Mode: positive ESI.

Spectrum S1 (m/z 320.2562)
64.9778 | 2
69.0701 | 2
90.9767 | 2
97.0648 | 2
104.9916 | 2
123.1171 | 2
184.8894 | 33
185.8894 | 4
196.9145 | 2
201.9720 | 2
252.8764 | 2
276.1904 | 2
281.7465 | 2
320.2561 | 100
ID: By mass alone: 123.1171 C9H15+, 97.0648 C6H9O+. No formula scored well. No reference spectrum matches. Retention 6.2 min.

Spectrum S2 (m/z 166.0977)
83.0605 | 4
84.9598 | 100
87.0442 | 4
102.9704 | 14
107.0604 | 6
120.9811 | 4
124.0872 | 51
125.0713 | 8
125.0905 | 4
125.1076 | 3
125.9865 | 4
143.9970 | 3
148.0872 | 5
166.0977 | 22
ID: C8H12N3O+; most likely C8H11N3O as [M+H]+. No structure assigned. Much of the strong signal is not assigned to this ion. Retention 6.3 min.

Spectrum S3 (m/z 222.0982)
55.0547 | 8 (C4H7+)
57.0703 | 62 (C4H9+)
59.9907 | 32 (CH2NS+)
113.9638 | 48
116.0530 | 97 (C5H10NS+)
141.9589 | 42
155.9748 | 14
156.9826 | 7
159.9691 | 12
172.1155 | 100 (C9H18NS+ loss of H2OS)
173.1190 | 8
200.9727 | 9
204.0877 | 8 (C9H18NS2+ loss of H2O)
222.0980 | 20 (C9H20NOS2+ precursor)
ID: C9H20NOS2+; most likely C9H19NOS2 as [M+H]+. No structure assigned. Retention 6.3 min.
Candidates for C9H19NOS2 [M+H]+, with the chance of each: hydroxy N,N-dibutylcarbamodithioate, CCCCN(CCCC)C(=S)SO (47%); none of these (53%)

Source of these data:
Acquired on: Q Exactive
Study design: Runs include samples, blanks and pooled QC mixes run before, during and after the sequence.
Study: Laboratory UC Berkeley Metabolomics
